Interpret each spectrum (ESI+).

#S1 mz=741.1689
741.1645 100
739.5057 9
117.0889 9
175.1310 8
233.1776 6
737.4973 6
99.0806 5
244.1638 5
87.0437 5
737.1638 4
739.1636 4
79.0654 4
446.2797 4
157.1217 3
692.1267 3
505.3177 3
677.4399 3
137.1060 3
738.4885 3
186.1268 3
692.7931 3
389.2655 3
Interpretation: Fragments with one fitting formula: 99.0806 C6H11O+, 87.0437 C4H7O2+. tR 9.2 min.

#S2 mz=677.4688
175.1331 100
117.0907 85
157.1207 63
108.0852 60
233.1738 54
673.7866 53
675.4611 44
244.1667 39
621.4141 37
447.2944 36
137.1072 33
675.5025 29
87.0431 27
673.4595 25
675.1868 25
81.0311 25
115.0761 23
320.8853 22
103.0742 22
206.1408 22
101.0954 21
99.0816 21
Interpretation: Fragments with one fitting formula: 137.1072 C8H13N2+, 117.0907 C6H13O2+. tR 9.1 min.

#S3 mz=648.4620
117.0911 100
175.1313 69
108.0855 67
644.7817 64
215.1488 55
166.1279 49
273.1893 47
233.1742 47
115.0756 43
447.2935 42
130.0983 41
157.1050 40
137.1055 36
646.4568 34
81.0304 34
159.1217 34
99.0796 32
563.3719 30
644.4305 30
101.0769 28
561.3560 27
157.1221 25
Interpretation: Fragments with one fitting formula: 157.1221 C9H17O2+, 117.0911 C6H13O2+, 115.0756 C6H11O2+. tR 9.2 min.

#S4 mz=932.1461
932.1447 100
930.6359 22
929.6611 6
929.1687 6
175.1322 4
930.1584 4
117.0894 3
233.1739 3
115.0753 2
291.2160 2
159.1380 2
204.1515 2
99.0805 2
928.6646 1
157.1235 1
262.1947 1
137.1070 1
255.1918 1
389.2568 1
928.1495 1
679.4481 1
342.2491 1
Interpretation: Fragments with one fitting formula: 159.1380 C9H19O2+, 137.1070 C8H13N2+, 115.0753 C6H11O2+, 99.0805 C6H11O+. tR 9.1 min.

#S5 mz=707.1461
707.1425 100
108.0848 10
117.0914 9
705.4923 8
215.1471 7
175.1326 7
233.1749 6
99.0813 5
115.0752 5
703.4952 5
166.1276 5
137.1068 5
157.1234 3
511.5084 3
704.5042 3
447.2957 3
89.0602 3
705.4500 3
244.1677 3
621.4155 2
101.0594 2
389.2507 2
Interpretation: Fragments with one fitting formula: 137.1068 C8H13N2+, 117.0914 C6H13O2+, 115.0752 C6H11O2+, 101.0594 C5H9O2+, 89.0602 C4H9O2+. Possible markers: 89.0602 (polyethylene glycol unit). tR 9.1 min.

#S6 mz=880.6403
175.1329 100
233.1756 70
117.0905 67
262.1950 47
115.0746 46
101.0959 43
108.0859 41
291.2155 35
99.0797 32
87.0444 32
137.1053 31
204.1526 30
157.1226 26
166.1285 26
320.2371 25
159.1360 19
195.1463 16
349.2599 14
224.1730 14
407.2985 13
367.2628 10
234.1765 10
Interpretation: Fragments with one fitting formula: 157.1226 C9H17O2+, 101.0959 C6H13O+, 87.0444 C4H7O2+. tR 9.0 min.

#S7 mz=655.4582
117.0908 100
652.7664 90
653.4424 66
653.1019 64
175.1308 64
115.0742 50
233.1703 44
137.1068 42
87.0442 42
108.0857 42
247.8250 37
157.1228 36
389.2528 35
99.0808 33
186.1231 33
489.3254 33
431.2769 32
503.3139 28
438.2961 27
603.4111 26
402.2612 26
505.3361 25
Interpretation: Fragments with one fitting formula: 137.1068 C8H13N2+, 117.0908 C6H13O2+, 99.0808 C6H11O+, 87.0442 C4H7O2+. tR 9.2 min.

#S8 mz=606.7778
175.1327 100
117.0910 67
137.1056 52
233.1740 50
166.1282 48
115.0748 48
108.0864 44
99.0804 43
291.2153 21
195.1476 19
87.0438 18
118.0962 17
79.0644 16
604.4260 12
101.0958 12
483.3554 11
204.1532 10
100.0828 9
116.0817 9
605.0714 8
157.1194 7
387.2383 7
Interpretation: Fragments with one fitting formula: 117.0910 C6H13O2+, 116.0817 C4H10N3O+, 101.0958 C6H13O+, 99.0804 C6H11O+, 87.0438 C4H7O2+. tR 9.2 min.

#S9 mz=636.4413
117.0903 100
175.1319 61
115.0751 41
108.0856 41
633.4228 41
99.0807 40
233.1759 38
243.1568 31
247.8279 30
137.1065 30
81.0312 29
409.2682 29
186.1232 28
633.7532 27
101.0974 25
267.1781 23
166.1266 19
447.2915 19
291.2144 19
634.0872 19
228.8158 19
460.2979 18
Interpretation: Fragments with one fitting formula: 137.1065 C8H13N2+, 115.0751 C6H11O2+, 99.0807 C6H11O+. tR 9.1 min.

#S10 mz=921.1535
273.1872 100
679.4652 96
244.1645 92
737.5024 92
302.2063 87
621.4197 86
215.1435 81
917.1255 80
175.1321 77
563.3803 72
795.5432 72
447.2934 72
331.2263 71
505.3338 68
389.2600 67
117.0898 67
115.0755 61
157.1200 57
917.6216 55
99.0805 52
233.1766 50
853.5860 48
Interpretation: Fragments with one fitting formula: 115.0755 C6H11O2+, 99.0805 C6H11O+. tR 9.1 min.

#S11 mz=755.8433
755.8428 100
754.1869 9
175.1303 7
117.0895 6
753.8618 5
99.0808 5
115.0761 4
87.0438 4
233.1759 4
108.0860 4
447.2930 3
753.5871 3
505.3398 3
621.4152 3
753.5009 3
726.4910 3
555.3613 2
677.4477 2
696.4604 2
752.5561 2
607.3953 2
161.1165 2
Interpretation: Fragments with one fitting formula: 99.0808 C6H11O+, 87.0438 C4H7O2+. tR 9.2 min.

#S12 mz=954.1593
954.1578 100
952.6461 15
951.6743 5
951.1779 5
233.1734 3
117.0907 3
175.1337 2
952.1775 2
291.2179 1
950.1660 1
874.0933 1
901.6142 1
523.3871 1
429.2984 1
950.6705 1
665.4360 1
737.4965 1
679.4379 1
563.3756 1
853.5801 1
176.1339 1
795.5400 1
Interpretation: Fragments with one fitting formula: 117.0907 C6H13O2+. tR 9.1 min.

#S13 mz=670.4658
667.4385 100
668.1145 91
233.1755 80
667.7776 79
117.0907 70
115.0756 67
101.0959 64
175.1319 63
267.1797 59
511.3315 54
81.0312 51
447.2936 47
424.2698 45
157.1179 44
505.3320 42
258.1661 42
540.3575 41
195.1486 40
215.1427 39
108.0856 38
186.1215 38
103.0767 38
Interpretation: Fragments with one fitting formula: 117.0907 C6H13O2+, 115.0756 C6H11O2+, 101.0959 C6H13O+. tR 9.2 min.

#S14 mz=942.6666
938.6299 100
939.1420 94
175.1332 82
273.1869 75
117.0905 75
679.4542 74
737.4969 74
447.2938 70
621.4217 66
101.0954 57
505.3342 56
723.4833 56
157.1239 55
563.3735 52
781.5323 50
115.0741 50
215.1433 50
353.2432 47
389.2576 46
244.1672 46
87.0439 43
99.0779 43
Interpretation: Fragments with one fitting formula: 87.0439 C4H7O2+. tR 9.1 min.

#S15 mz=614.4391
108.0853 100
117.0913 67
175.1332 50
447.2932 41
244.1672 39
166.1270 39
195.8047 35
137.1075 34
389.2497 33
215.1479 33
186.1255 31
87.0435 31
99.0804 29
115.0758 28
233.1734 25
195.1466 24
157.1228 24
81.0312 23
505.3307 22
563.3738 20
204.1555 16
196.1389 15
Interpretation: Fragments with one fitting formula: 157.1228 C9H17O2+, 137.1075 C8H13N2+, 117.0913 C6H13O2+, 115.0758 C6H11O2+, 99.0804 C6H11O+, 87.0435 C4H7O2+. tR 9.1 min.

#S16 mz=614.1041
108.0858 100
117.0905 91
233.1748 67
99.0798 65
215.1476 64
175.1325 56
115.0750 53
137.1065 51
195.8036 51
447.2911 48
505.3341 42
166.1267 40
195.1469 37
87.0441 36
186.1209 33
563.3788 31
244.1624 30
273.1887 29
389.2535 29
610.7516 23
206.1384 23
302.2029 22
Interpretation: Fragments with one fitting formula: 137.1065 C8H13N2+, 115.0750 C6H11O2+, 87.0441 C4H7O2+. tR 9.1 min.

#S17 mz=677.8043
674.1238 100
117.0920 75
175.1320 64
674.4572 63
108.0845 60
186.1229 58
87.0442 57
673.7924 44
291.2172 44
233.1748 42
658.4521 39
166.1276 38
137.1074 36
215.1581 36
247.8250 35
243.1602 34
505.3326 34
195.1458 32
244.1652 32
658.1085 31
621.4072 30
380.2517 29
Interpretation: Fragments with one fitting formula: 137.1074 C8H13N2+, 87.0442 C4H7O2+. tR 9.1 min.

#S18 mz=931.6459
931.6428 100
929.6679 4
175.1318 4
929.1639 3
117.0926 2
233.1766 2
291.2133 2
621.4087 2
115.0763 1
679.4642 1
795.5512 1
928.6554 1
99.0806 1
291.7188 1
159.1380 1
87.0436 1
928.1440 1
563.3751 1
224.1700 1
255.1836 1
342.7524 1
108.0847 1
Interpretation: Fragments with one fitting formula: 159.1380 C9H19O2+, 99.0806 C6H11O+, 87.0436 C4H7O2+. tR 9.1 min.

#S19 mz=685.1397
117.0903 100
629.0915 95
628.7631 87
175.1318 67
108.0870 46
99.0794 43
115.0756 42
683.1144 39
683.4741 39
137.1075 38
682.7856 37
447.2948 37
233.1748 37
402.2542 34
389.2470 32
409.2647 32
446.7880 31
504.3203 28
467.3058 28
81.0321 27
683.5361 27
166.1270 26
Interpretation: Fragments with one fitting formula: 137.1075 C8H13N2+, 115.0756 C6H11O2+. tR 9.2 min.

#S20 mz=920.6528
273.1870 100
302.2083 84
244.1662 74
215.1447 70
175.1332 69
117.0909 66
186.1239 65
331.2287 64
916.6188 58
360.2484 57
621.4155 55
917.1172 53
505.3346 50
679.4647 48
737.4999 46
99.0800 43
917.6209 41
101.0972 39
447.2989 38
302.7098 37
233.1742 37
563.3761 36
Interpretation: Fragments with one fitting formula: 117.0909 C6H13O2+. tR 9.2 min.

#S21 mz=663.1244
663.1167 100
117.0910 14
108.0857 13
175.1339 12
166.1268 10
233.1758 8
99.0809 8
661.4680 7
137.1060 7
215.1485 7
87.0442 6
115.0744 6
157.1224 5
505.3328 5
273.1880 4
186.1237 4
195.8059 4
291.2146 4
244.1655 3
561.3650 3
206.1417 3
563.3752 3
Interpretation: Fragments with one fitting formula: 157.1224 C9H17O2+, 117.0910 C6H13O2+, 99.0809 C6H11O+, 87.0442 C4H7O2+. tR 9.2 min.

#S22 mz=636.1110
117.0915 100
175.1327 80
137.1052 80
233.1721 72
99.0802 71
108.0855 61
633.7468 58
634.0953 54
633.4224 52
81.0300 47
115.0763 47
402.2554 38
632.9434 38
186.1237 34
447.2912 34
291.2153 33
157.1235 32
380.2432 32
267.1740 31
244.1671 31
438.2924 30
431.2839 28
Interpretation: Fragments with one fitting formula: 117.0915 C6H13O2+, 99.0802 C6H11O+. tR 9.0 min.
